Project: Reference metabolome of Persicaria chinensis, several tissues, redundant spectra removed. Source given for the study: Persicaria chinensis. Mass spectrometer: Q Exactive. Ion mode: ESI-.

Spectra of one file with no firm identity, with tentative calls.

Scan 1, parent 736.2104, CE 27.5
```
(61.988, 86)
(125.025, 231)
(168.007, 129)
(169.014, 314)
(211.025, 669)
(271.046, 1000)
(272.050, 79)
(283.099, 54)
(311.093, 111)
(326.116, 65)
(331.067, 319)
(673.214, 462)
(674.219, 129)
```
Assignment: Low-mass fragments fit 125.025 C6H5O3-. No confident formula. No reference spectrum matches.

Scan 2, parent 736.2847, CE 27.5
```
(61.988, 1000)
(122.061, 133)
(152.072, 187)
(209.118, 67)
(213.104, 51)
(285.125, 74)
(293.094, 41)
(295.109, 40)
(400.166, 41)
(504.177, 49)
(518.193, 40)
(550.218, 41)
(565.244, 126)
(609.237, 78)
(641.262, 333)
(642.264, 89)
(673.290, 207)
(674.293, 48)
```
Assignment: Low-mass fragments fit 152.072 C8H10NO2-, 122.061 C7H8NO-. No confident formula. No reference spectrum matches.

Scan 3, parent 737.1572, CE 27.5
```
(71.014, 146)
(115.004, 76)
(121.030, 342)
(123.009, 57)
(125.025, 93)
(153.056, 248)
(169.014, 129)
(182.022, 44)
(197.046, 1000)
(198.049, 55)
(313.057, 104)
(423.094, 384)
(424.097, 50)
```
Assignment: Low-mass fragments fit 153.056 C8H9O3-, 125.025 C6H5O3-, 115.004 C4H3O4-, 71.014 C3H3O2-. No confident formula. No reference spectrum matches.

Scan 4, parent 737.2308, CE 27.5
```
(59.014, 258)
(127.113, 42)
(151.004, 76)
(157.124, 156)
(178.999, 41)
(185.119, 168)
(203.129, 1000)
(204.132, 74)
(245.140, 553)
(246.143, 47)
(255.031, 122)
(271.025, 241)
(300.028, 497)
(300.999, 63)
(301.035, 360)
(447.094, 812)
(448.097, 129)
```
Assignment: Likely formula C34H42O18 ([M-H]-, ion C34H41O18-). Estimated probability 0.71.
Annotated peaks: 447.094 = C21H19O11-; 300.028 = C15H8O7-•; 245.140 = C12H21O5-; 203.129 = C10H19O4-; 185.119 = C10H17O3-; 157.124 = C9H17O2-; 127.113 = C8H15O-; 59.014 = C2H3O2-

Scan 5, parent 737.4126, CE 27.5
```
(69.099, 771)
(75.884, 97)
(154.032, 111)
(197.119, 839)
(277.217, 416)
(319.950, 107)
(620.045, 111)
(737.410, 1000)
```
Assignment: Ion formula probably C39H61O13-. Estimated probability 0.51.
Annotated peaks: 737.410 = precursor; 277.217 = C18H29O2-; 197.119 = C11H17O3-

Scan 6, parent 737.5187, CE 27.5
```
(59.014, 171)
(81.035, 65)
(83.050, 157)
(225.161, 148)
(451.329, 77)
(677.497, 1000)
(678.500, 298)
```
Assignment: Neutral losses: C2H4O2 to 677.497. Low-mass fragments fit 83.050 C5H7O-, 81.035 C5H5O-, 59.014 C2H3O2-. No confident formula. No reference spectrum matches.

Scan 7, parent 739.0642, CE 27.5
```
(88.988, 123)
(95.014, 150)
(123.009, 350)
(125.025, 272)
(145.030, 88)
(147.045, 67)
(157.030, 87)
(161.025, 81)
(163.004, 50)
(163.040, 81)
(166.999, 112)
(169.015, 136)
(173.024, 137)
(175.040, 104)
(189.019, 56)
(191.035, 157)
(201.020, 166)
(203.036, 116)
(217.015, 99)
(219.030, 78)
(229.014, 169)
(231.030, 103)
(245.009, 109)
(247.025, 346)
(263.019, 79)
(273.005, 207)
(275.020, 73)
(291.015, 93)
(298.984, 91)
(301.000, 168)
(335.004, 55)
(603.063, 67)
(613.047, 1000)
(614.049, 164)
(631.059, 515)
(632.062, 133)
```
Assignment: Low-mass fragments fit 125.025 C6H5O3-, 95.014 C5H3O2-. No confident formula. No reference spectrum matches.

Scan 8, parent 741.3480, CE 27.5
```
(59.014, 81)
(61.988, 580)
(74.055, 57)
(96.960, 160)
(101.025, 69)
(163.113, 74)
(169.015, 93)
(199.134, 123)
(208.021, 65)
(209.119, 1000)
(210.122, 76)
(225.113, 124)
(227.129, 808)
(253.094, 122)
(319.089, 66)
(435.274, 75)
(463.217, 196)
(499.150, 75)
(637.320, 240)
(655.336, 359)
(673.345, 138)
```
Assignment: Low-mass fragments fit 163.113 C11H15O-, 101.025 C4H5O3-, 59.014 C2H3O2-. No confident formula. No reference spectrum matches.

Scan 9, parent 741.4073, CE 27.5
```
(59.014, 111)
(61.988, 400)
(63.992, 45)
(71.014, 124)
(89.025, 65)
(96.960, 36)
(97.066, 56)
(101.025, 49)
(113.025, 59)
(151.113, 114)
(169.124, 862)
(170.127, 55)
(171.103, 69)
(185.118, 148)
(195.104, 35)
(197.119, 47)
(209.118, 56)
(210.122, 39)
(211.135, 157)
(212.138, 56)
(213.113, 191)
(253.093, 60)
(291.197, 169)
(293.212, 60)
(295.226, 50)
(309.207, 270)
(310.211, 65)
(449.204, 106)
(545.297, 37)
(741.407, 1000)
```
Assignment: Ion formula probably C38H61O14-. Estimated probability 0.77.
Annotated peaks: 741.407 = precursor; 545.297 = C27H45O11-; 449.204 = C20H33O11-; 309.207 = C18H29O4-; 291.197 = C18H27O3-; 253.093 = C9H17O8-; 213.113 = C11H17O4-; 211.135 = C12H19O3-; 209.118 = C12H17O3-; 197.119 = C11H17O3-; 195.104 = C11H15O3-; 185.118 = C10H17O3-; 171.103 = C9H15O3-; 169.124 = C10H17O2-; 151.113 = C10H15O-; 113.025 = C5H5O3-; 101.025 = C4H5O3-; 97.066 = C6H9O-; 89.025 = C3H5O3-; 71.014 = C3H3O2-; 59.014 = C2H3O2-

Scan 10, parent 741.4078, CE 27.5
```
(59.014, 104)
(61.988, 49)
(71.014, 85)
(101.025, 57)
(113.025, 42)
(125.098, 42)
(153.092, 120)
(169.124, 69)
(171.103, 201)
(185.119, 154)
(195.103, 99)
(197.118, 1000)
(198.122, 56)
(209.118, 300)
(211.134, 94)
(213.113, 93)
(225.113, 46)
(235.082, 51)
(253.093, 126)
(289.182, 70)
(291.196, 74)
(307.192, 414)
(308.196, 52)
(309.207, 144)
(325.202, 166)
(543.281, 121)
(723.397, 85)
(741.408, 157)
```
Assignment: Likely formula C38H62O14 ([M-H]-, ion C38H61O14-). Estimated probability 0.82.
Annotated peaks: 741.408 = precursor; 723.397 = C38H59O13- (loss of H2O); 543.281 = C27H43O11-; 325.202 = C18H29O5-; 309.207 = C18H29O4-; 307.192 = C18H27O4-; 289.182 = C18H25O3-; 253.093 = C9H17O8-; 235.082 = C9H15O7-; 225.113 = C12H17O4-; 213.113 = C11H17O4-; 211.134 = C12H19O3-; 209.118 = C12H17O3-; 197.118 = C11H17O3-; 195.103 = C11H15O3-; 185.119 = C10H17O3-; 171.103 = C9H15O3-; 169.124 = C10H17O2-; 153.092 = C9H13O2-; 125.098 = C8H13O-; 113.025 = C5H5O3-; 101.025 = C4H5O3-; 71.014 = C3H3O2-; 59.014 = C2H3O2-

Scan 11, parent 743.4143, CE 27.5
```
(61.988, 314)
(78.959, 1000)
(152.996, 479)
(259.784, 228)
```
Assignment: Ion formula probably C38H64O12P-. Estimated probability 0.89.
Annotated peaks: 152.996 = C3H6O5P-; 78.959 = O3P-

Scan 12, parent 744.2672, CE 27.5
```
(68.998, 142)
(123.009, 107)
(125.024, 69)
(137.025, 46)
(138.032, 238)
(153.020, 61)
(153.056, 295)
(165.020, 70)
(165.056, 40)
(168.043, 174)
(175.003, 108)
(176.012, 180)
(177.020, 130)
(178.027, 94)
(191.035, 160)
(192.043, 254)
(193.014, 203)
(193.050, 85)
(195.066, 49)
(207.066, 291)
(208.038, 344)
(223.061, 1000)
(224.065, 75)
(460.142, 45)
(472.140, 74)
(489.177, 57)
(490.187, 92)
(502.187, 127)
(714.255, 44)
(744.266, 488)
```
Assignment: Tentative formulas, best first: C40H42NO13- 0.87. If right, neutral C40H43NO13, [M-H]-. Assuming C40H42NO13-: peaks explained: 714.255 C39H40NO12-, 502.187 C29H28NO7-, 490.187 C28H28NO7-, 489.177 C25H29O10-, 472.140 C27H22NO7-, 460.142 C26H22NO7-, 223.061 C11H11O5-, 207.066 C11H11O4-, 195.066 C10H11O4-, 193.050 C10H9O4-, 193.014 C9H5O5-, 191.035 C10H7O4-, 177.020 C9H5O4-, 165.056 C9H9O3-, 165.020 C8H5O4-, 153.056 C8H9O3-, 153.020 C7H5O4-, 137.025 C7H5O3-, 125.024 C6H5O3-, 68.998 C3HO2-. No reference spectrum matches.

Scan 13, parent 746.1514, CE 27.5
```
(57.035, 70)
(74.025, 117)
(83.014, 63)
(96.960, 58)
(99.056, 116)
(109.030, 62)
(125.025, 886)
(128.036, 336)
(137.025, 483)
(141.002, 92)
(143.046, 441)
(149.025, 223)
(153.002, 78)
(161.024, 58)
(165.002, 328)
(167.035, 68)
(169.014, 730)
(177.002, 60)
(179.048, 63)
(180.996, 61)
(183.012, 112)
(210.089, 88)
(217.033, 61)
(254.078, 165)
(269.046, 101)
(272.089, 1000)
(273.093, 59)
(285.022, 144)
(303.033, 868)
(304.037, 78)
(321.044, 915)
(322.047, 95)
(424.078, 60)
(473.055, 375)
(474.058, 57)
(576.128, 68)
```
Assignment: Low-mass fragments fit 143.046 C5H7N2O3-, 128.036 C5H6NO3-, 125.025 C6H5O3-, 109.030 C6H5O2-, 99.056 C4H7N2O-, 83.014 C4H3O2-, 74.025 C2H4NO2-, 57.035 C3H5O-. No confident formula. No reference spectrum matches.

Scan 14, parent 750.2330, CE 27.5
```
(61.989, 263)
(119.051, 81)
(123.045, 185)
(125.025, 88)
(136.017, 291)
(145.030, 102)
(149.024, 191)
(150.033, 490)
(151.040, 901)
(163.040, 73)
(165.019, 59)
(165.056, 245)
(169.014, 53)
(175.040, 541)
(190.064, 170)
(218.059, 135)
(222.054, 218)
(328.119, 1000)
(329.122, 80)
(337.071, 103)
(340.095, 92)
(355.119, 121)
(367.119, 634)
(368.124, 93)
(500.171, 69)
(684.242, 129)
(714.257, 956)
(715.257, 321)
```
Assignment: Neutral losses: HCl to 714.257. Low-mass fragments fit 165.019 C8H5O4-, 125.025 C6H5O3-, 123.045 C7H7O2-. No confident formula. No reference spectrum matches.

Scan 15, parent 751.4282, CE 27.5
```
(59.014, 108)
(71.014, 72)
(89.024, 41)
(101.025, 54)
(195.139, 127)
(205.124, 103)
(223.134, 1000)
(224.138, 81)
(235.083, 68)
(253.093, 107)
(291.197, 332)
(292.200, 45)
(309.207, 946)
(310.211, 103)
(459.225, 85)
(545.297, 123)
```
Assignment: Low-mass fragments fit 101.025 C4H5O3-, 71.014 C3H3O2-, 59.014 C2H3O2-. No confident formula. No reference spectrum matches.
